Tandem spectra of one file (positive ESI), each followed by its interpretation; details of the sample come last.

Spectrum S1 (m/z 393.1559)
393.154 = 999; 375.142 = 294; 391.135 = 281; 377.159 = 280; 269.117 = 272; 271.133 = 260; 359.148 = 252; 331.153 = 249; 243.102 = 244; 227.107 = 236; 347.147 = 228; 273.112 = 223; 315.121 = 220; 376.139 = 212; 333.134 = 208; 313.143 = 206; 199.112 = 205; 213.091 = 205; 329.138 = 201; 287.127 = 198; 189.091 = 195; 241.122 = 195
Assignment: C20H25O8+; most likely C20H24O8 as [M+H]+. No structure assigned. (p = 0.90). tR 324 s.
Assigned peaks: 393.154: precursor | 333.134: C18H21O6+ | 287.127: C17H19O4+ | 273.112: C16H17O4+ | 271.133: C17H19O3+ | 269.117: C17H17O3+ | 243.102: C15H15O3+ | 241.122: C16H17O2+ | 227.107: C15H15O2+ | 213.091: C14H13O2+ | 199.112: C14H15O+ | 189.091: C12H13O2+

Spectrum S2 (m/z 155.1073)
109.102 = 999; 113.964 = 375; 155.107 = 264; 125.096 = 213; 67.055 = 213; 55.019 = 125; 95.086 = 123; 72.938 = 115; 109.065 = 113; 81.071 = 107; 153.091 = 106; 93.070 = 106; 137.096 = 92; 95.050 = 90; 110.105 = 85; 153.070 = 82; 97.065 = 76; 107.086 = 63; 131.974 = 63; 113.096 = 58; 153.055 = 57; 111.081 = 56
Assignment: C9H15O2+; most likely C9H14O2 as [M+H]+. No structure assigned. (p = 0.83). tR 325 s.
Assigned peaks: 155.107: precursor | 137.096: C9H13O+ | 125.096: C8H13O+ | 113.096: C7H13O+ | 111.081: C7H11O+ | 109.102: C8H13+ | 109.065: C7H9O+ | 107.086: C8H11+ | 97.065: C6H9O+ | 95.086: C7H11+ | 95.050: C6H7O+ | 93.070: C7H9+ | 81.071: C6H9+ | 67.055: C5H7+ | 55.019: C3H3O+

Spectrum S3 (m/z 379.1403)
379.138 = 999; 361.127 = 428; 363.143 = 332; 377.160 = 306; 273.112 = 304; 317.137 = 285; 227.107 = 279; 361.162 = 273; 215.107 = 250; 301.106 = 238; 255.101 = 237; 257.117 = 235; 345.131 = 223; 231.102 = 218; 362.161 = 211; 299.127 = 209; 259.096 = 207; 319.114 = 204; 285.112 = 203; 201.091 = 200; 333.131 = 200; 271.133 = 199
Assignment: C19H23O8+; most likely C19H22O8 as [M+H]+. No structure assigned. (p = 0.86). tR 327 s.
Assigned peaks: 379.138: precursor | 285.112: C17H17O4+ | 273.112: C16H17O4+ | 271.133: C17H19O3+ | 259.096: C15H15O4+ | 257.117: C16H17O3+ | 255.101: C16H15O3+ | 231.102: C14H15O3+ | 227.107: C15H15O2+ | 215.107: C14H15O2+ | 201.091: C13H13O2+

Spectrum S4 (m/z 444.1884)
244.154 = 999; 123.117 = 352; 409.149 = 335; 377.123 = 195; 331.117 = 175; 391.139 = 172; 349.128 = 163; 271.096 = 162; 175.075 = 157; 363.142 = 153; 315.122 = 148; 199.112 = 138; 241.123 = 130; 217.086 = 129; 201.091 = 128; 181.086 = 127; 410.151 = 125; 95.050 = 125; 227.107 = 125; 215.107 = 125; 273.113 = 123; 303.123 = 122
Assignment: Best ion formula, uncertain: C20H30NO10+. (p = 0.57). tR 328 s.
Assigned peaks: 409.149: C20H25O9+ | 391.139: C20H23O8+ | 377.123: C19H21O8+ | 349.128: C18H21O7+ | 303.123: C17H19O5+ | 244.154: C12H22NO4+ | 241.123: C16H17O2+ | 227.107: C15H15O2+ | 217.086: C13H13O3+ | 215.107: C14H15O2+ | 201.091: C13H13O2+ | 199.112: C14H15O+ | 181.086: C10H13O3+ | 175.075: C11H11O2+ | 123.117: C9H15+ | 95.050: C6H7O+

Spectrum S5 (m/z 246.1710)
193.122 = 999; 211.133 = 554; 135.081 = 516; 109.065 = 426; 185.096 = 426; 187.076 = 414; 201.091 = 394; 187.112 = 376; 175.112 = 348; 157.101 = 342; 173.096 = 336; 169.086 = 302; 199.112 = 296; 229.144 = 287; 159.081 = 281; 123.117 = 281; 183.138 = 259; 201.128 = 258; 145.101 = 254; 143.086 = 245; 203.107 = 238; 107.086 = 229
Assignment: Ion formula C12H24NO4+; adduct and structure open. tR 329 s.

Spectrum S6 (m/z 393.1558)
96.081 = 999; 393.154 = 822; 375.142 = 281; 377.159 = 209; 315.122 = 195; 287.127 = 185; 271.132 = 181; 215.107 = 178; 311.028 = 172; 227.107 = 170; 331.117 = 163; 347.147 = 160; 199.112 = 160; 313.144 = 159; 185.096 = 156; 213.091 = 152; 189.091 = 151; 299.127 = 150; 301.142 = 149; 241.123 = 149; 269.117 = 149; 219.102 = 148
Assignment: C20H25O8+; most likely C20H24O8 as [M+H]+. No structure assigned. (p = 0.86). tR 330 s.
Assigned peaks: 393.154: precursor | 313.144: C19H21O4+ | 271.132: C17H19O3+ | 269.117: C17H17O3+ | 241.123: C16H17O2+ | 227.107: C15H15O2+ | 219.102: C13H15O3+ | 215.107: C14H15O2+ | 213.091: C14H13O2+ | 199.112: C14H15O+ | 189.091: C12H13O2+ | 185.096: C13H13O+

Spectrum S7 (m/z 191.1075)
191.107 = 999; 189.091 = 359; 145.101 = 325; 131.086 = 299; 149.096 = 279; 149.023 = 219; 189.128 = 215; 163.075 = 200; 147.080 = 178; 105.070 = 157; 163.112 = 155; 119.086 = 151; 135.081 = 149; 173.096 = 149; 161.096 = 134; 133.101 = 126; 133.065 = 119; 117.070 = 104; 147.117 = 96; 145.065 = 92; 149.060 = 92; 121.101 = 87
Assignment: Ion formula C12H15O2+; adduct and structure open. (p = 1.00). tR 331 s.
Assigned peaks: 191.107: precursor | 173.096: C12H13O+ | 163.112: C11H15O+ | 163.075: C10H11O2+ | 161.096: C11H13O+ | 149.096: C10H13O+ | 149.060: C9H9O2+ | 147.117: C11H15+ | 147.080: C10H11O+ | 145.101: C11H13+ | 145.065: C10H9O+ | 135.081: C9H11O+ | 133.101: C10H13+ | 133.065: C9H9O+ | 131.086: C10H11+ | 121.101: C9H13+ | 119.086: C9H11+ | 117.070: C9H9+ | 105.070: C8H9+

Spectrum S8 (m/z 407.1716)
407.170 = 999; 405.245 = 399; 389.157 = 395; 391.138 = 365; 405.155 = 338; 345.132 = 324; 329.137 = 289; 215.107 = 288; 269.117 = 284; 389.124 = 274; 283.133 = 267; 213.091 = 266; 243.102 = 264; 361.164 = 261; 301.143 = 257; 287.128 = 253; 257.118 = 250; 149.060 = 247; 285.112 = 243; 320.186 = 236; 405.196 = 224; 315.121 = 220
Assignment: C21H27O8+; most likely C21H26O8 as [M+H]+. No structure assigned. (p = 0.77). tR 331 s.
Assigned peaks: 407.170: precursor | 287.128: C17H19O4+ | 285.112: C17H17O4+ | 283.133: C18H19O3+ | 269.117: C17H17O3+ | 257.118: C16H17O3+ | 243.102: C15H15O3+ | 215.107: C14H15O2+ | 213.091: C14H13O2+ | 149.060: C9H9O2+
Ranked candidates for C21H26O8 [M+H]+: Ailantinol A, COC(=O)C(C)C1CC(=O)OC2CC3C(C)=CC(=O)C(O)C3(C)C3C(=O)OCC213 0.20 | none of these 0.80

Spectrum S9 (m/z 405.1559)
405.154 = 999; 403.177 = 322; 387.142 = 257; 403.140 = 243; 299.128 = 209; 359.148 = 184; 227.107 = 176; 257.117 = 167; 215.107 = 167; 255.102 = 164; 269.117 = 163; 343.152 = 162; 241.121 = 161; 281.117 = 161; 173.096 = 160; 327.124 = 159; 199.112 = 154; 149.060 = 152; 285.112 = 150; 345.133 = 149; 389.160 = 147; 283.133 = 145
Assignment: C21H25O8+; most likely C21H24O8 as [M+H]+. No structure assigned. (p = 0.83). tR 331 s.
Assigned peaks: 405.154: precursor | 345.133: C19H21O6+ | 327.124: C19H19O5+ | 299.128: C18H19O4+ | 285.112: C17H17O4+ | 283.133: C18H19O3+ | 281.117: C18H17O3+ | 269.117: C17H17O3+ | 257.117: C16H17O3+ | 255.102: C16H15O3+ | 227.107: C15H15O2+ | 215.107: C14H15O2+ | 199.112: C14H15O+ | 173.096: C12H13O+ | 149.060: C9H9O2+

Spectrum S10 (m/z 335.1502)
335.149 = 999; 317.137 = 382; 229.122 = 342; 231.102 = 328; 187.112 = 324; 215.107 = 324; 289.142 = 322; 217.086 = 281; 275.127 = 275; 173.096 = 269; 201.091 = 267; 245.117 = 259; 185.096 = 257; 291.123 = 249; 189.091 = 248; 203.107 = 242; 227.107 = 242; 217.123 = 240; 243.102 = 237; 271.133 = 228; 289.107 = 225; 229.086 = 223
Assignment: C18H23O6+; most likely C18H22O6 as [M+H]+. No structure assigned. (p = 0.83). tR 332 s.
Assigned peaks: 335.149: precursor | 291.123: C16H19O5+ | 289.107: C16H17O5+ | 275.127: C16H19O4+ | 271.133: C17H19O3+ | 245.117: C15H17O3+ | 243.102: C15H15O3+ | 231.102: C14H15O3+ | 229.122: C15H17O2+ | 229.086: C14H13O3+ | 227.107: C15H15O2+ | 217.123: C14H17O2+ | 217.086: C13H13O3+ | 215.107: C14H15O2+ | 203.107: C13H15O2+ | 201.091: C13H13O2+ | 189.091: C12H13O2+ | 187.112: C13H15O+ | 185.096: C13H13O+ | 173.096: C12H13O+

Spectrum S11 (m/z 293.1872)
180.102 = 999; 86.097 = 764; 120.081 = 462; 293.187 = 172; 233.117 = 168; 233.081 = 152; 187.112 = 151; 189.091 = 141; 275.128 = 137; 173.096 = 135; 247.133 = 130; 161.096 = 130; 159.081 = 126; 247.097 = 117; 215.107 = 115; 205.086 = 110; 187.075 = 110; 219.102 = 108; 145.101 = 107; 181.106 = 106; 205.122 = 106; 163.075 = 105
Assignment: [M+H]+ of C16H24N2O3; a weak lead is COC(=O)C(Cc1ccccc1)NC(=O)C(N)CC(C)C or something close to it. (p = 0.52). tR 333 s.
Assigned peaks: 293.187: precursor | 247.133: C15H19O3+ | 233.117: C14H17O3+ | 219.102: C13H15O3+ | 215.107: C14H15O2+ | 205.122: C13H17O2+ | 205.086: C12H13O3+ | 189.091: C12H13O2+ | 187.112: C13H15O+ | 180.102: C10H14NO2+ | 173.096: C12H13O+ | 163.075: C10H11O2+ | 161.096: C11H13O+ | 159.081: C11H11O+ | 145.101: C11H13+ | 120.081: C8H10N+ | 86.097: C5H12N+
Ranked candidates for C16H24N2O3 [M+H]+: COC(=O)C(Cc1ccccc1)NC(=O)C(N)CC(C)C 0.39 | none of these 0.61

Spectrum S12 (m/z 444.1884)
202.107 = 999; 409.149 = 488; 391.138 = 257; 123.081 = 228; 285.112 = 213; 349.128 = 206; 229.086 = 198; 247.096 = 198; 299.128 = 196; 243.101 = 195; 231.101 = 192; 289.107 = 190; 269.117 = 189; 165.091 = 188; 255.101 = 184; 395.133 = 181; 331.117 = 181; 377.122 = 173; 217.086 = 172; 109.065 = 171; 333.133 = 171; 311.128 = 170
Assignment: Best ion formula, uncertain: C20H30NO10+. (p = 0.57). tR 333 s.
Assigned peaks: 409.149: C20H25O9+ | 395.133: C19H23O9+ | 377.122: C19H21O8+ | 349.128: C18H21O7+ | 333.133: C18H21O6+ | 331.117: C18H19O6+ | 311.128: C19H19O4+ | 299.128: C18H19O4+ | 285.112: C17H17O4+ | 269.117: C17H17O3+ | 247.096: C14H15O4+ | 243.101: C15H15O3+ | 231.101: C14H15O3+ | 229.086: C14H13O3+ | 217.086: C13H13O3+ | 202.107: C9H16NO4+ | 165.091: C10H13O2+ | 123.081: C8H11O+ | 109.065: C7H9O+

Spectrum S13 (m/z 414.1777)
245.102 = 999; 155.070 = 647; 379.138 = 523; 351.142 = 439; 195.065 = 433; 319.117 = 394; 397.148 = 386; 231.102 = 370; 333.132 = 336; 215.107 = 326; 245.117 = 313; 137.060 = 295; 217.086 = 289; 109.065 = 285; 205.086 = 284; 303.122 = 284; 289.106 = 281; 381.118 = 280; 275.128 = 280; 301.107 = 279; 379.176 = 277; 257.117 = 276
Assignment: Best ion formula, uncertain: C19H28NO9+. (p = 0.57). tR 335 s.
Assigned peaks: 379.138: C19H23O8+ | 319.117: C17H19O6+ | 303.122: C17H19O5+ | 301.107: C17H17O5+ | 275.128: C16H19O4+ | 257.117: C16H17O3+ | 245.117: C15H17O3+ | 245.102: C11H17O6+ | 231.102: C14H15O3+ | 217.086: C13H13O3+ | 215.107: C14H15O2+ | 205.086: C12H13O3+ | 195.065: C10H11O4+ | 155.070: C8H11O3+ | 137.060: C8H9O2+ | 109.065: C7H9O+

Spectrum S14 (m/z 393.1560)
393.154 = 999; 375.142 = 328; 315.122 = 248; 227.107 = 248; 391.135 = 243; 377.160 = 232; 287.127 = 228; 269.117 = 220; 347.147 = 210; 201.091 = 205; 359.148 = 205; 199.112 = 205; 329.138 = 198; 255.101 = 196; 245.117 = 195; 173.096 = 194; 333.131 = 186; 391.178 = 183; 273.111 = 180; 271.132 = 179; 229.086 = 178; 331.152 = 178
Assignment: C20H25O8+; most likely C20H24O8 as [M+H]+. No structure assigned. (p = 0.90). tR 336 s.
Assigned peaks: 393.154: precursor | 329.138: C19H21O5+ | 287.127: C17H19O4+ | 271.132: C17H19O3+ | 269.117: C17H17O3+ | 255.101: C16H15O3+ | 245.117: C15H17O3+ | 229.086: C14H13O3+ | 227.107: C15H15O2+ | 201.091: C13H13O2+ | 199.112: C14H15O+ | 173.096: C12H13O+

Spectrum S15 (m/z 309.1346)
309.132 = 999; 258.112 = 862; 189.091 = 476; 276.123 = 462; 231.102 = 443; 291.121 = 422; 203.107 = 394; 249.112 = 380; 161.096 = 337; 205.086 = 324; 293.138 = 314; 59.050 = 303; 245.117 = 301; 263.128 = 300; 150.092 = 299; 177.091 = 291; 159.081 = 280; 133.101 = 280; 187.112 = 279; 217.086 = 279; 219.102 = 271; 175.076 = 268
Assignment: Neutral losses: CH2O2 to 263.128, C2H4O2 to 249.112, CH2O2 + H2O to 245.117, C5H8O4 to 177.091. Fragments with one fitting formula: 133.101 C10H13+, 59.050 C3H7O+. tR 336 s.

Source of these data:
Listed for the study as a whole: Synechococcus, environmental samples
Instrument: Q Exactive HF-X
Preparation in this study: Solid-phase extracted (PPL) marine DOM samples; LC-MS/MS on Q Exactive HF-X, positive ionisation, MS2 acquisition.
Study design: Interlaboratory comparison of LC-MS analysis of marine dissolved organic matter and algal extracts. Runs are replicate injections of DOM samples and blanks from one lab in positive mode.
Method: positive mode, MS2, Q Exactive HF-X
Project: DOM Interlab-LCMS 2021 - lab 18
Accession: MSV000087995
